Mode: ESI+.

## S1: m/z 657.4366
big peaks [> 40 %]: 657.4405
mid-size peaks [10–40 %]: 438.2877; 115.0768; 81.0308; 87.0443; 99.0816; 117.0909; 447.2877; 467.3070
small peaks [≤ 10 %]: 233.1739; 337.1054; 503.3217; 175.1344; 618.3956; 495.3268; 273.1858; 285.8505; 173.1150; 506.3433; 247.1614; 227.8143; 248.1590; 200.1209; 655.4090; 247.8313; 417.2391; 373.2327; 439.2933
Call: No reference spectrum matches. Formula: undetermined. Low-mass fragments fit 117.0909 C6H13O2+, 87.0443 C4H7O2+. Eluted at 9.9 min.

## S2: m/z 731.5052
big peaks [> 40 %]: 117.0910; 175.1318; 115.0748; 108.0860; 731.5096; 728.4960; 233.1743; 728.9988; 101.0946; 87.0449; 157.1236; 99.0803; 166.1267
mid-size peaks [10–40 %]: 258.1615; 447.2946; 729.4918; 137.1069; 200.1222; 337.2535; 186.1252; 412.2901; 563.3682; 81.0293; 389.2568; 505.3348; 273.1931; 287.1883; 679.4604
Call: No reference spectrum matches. Formula: undetermined. Low-mass fragments fit 137.1069 C8H13N2+, 117.0910 C6H13O2+, 99.0803 C6H11O+. Eluted at 8.5 min.

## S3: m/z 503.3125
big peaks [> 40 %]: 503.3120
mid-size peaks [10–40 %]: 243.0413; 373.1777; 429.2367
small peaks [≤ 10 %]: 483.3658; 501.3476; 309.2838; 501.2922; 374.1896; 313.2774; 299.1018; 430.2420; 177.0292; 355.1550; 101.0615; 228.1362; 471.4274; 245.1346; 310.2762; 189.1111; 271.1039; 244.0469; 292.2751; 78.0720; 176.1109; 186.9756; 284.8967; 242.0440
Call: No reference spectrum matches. Formula: undetermined. Eluted at 7.6 min.

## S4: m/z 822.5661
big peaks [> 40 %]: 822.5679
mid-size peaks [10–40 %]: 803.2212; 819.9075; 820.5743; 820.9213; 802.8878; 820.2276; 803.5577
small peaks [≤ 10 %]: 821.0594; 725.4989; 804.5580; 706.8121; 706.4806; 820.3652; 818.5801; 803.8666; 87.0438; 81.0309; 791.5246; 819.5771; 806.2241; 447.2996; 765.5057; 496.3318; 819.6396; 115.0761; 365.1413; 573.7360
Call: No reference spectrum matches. Formula: undetermined. Losses from the precursor: CH5N to 791.5246. Low-mass fragments fit 87.0438 C4H7O2+. Eluted at 10.7 min.

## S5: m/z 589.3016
big peaks [> 40 %]: 301.1540 [C17H21N2O3+]
mid-size peaks [10–40 %]: 302.1575; 299.1381 [C17H19N2O3+]
small peaks [≤ 10 %]: 288.1462; 273.1558 [C11H21N4O4+]; 589.2966 [C33H41N4O6+ (precursor)]; 587.3951; 301.0972; 242.1407; 587.5568; 587.3218; 241.1352; 214.1433; 587.2789; 259.1450; 586.2747; 411.3654; 271.1101; 227.1187; 416.3628; 303.1619; 586.4344; 87.0437; 289.1481; 300.1406; 85.1016; 273.1273; 304.1704
Call: Likely formula C33H40N4O6 ([M+H]+, ion C33H41N4O6+). Estimated probability 0.76. Eluted at 8.1 min.
Possible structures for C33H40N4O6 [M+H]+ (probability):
  CCC1=C(C)C(=Cc2[nH]c(Cc3[nH]c(C=C4NC(=O)C(CC)=C4C)c(C)c3CCC(=O)O)c(CCC(=O)O)c2C)NC1=O, p=0.25
  CCC1=C(C)C(=Cc2[nH]c(Cc3[nH]c(C=C4NC(=O)C(C)=C4CC)c(C)c3CCC(=O)O)c(CCC(=O)O)c2C)NC1=O, p=0.20
  CCC1=C(C)C(=O)N=C1Cc1[nH]c(Cc2[nH]c(CC3=NC(=O)C(C)=C3CC)c(C)c2CCC(=O)O)c(CCC(=O)O)c1C, p=0.06
  CCC1=C(C)C(=O)NC1=Cc1[nH]c(Cc2[nH]c(CC3=NC(=O)C(C)=C3CC)c(CCC(=O)O)c2C)c(C)c1CCC(=O)O, p=0.04
  other, p=0.45

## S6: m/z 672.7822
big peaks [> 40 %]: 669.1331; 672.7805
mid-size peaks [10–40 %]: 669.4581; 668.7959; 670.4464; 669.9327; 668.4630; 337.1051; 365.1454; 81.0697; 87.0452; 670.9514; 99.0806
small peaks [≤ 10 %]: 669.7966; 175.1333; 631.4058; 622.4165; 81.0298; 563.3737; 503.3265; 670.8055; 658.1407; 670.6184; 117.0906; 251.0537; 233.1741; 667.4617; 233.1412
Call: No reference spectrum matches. Formula: undetermined. Low-mass fragments fit 117.0906 C6H13O2+, 99.0806 C6H11O+, 81.0697 C6H9+. Eluted at 10.1 min.

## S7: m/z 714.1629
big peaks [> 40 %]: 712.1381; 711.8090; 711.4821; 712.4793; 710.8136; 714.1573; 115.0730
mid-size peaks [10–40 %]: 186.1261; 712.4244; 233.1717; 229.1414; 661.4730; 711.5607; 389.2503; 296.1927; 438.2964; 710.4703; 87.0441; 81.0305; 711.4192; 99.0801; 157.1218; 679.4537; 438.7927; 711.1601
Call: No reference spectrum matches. Formula: undetermined. Low-mass fragments fit 99.0801 C6H11O+, 87.0441 C4H7O2+. Eluted at 10.7 min.

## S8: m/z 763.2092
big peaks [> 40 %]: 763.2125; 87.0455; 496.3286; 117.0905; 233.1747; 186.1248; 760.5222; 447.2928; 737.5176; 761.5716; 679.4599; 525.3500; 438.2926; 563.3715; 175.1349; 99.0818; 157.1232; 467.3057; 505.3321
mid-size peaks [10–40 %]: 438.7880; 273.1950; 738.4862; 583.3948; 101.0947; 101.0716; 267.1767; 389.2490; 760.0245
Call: Best ion formula, uncertain: C33H40NaO19+. A better scan would help confirm this. Eluted at 9.2 min.

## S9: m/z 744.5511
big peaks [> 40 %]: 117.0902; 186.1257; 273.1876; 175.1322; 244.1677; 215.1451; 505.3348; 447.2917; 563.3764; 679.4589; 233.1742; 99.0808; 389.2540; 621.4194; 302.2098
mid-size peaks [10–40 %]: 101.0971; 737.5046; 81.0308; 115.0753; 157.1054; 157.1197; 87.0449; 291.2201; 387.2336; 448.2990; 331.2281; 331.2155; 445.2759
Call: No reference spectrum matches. Formula: undetermined. Low-mass fragments fit 115.0753 C6H11O2+, 99.0808 C6H11O+. Eluted at 8.4 min.

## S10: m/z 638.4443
big peaks [> 40 %]: 414.3013 [C26H40NO3+]
mid-size peaks [10–40 %]: 339.2693 [C24H35O+]; 415.3060; 325.2003 [C18H29O5+]; 337.1073 [C20H17O5+]; 620.4397
small peaks [≤ 10 %]: 321.2571 [C24H33+]; 432.3151; 215.1822; 201.1640 [C15H21+]; 416.3040; 621.4318; 161.1329 [C12H17+]; 635.4022; 212.1032; 340.2724; 211.1551; 158.0815 [C7H12NO3+]; 217.1577; 213.1655; 175.1492 [C13H19+]; 191.1498; 292.1903; 177.1282; 579.3389; 243.2189; 437.3620; 415.2337
Call: Best ion formula, uncertain: C39H60NO6+. Estimated probability 0.76. Eluted at 7.4 min.
Possible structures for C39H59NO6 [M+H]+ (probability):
  CC(C)Cc1ccc(C(C)C(=O)OC2CCC3(C)C(C2)CC(O)C2C3CCC3(C)C(C(C)CCC(=O)NCC(=O)O)CCC23)cc1 (in silico), p=0.14
  CC(C)Cc1ccc(C(C)C(=O)OC2CC3CC(O)CCC3(C)C3CCC4(C)C(C(C)CCC(=O)NCC(=O)O)CCC4C23)cc1 (in silico), p=0.04
  other, p=0.82

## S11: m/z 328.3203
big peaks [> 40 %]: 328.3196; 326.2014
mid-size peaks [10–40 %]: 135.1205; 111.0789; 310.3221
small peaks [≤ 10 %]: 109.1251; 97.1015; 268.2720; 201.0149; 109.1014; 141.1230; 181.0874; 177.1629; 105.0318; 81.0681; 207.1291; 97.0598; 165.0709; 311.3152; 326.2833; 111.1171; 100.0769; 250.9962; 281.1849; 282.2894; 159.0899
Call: Composition C20H42NO2+; not identified further. A better scan would help confirm this. Eluted at 7.8 min.

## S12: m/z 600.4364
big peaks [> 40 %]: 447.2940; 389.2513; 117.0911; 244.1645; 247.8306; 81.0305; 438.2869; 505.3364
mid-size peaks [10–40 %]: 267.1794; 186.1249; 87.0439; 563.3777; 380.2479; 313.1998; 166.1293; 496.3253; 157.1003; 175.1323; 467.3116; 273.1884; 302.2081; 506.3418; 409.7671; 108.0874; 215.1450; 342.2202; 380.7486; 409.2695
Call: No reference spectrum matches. Formula: undetermined. Low-mass fragments fit 117.0911 C6H13O2+, 87.0439 C4H7O2+. Eluted at 9.4 min.

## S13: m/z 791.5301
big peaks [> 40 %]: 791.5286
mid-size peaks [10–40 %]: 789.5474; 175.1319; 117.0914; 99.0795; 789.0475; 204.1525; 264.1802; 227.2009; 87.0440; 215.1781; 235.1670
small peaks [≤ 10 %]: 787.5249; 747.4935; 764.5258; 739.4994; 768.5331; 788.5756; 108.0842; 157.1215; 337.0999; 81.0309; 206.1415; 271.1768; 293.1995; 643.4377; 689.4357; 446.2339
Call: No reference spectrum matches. Formula: undetermined. Low-mass fragments fit 117.0914 C6H13O2+, 87.0440 C4H7O2+. Eluted at 9.4 min.

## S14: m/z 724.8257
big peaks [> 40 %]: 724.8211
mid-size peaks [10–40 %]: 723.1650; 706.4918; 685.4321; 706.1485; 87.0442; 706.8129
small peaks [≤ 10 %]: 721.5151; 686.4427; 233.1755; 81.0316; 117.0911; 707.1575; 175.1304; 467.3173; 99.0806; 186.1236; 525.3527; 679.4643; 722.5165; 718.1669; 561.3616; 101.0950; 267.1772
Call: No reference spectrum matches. Formula: undetermined. Low-mass fragments fit 117.0911 C6H13O2+, 99.0806 C6H11O+, 87.0442 C4H7O2+. Eluted at 10.7 min.

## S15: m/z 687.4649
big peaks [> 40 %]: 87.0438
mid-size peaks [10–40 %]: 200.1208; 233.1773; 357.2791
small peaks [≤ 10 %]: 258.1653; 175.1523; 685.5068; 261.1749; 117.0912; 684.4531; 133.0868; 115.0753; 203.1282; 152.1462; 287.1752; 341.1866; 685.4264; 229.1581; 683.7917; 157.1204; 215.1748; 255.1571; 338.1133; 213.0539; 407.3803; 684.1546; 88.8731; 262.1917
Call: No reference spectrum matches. Formula: undetermined. Low-mass fragments fit 117.0912 C6H13O2+, 115.0753 C6H11O2+, 87.0438 C4H7O2+. Eluted at 8.4 min.

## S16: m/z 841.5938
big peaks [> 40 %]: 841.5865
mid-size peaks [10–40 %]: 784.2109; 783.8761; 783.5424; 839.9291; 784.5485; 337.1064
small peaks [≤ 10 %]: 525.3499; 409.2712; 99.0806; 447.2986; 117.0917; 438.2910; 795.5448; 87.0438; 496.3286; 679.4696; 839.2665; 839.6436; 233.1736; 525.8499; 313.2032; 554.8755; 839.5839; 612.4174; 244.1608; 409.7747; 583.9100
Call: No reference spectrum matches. Formula: undetermined. Low-mass fragments fit 99.0806 C6H11O+, 87.0438 C4H7O2+. Eluted at 9.8 min.

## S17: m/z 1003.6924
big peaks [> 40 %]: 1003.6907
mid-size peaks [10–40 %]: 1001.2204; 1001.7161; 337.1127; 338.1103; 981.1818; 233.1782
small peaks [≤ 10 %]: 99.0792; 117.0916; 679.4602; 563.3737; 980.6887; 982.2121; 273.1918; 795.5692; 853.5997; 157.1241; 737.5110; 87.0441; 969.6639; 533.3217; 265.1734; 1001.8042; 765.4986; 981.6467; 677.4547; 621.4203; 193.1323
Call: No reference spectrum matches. Formula: undetermined. Low-mass fragments fit 117.0916 C6H13O2+, 87.0441 C4H7O2+. Eluted at 10.2 min.

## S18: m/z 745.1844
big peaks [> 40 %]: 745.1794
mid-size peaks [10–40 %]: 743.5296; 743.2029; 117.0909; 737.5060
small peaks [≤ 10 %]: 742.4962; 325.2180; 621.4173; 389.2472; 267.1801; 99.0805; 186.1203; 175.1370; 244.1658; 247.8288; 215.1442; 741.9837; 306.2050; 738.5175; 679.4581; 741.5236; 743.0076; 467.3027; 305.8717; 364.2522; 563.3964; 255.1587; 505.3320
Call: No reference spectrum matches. Formula: undetermined. Low-mass fragments fit 117.0909 C6H13O2+, 99.0805 C6H11O+. Eluted at 8.6 min.

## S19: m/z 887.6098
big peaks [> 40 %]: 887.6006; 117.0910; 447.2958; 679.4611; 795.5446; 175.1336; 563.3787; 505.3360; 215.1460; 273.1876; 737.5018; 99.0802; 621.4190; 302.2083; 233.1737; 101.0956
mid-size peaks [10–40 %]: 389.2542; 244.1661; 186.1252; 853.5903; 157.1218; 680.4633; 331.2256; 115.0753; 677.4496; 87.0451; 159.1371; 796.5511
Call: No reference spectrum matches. Formula: undetermined. Low-mass fragments fit 117.0910 C6H13O2+, 115.0753 C6H11O2+, 99.0802 C6H11O+. Eluted at 9.4 min.

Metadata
Source: Homo sapiens
Mass spectrometer: maXis
Study design: Stool samples from people who do or do not consume fermented foods were analysed by untargeted LC-MS/MS to find metabolites linked to fermented food consumption. Samples come from a 4-week longitudinal cohort.
Material: feces
Data set: Danone fermentation study
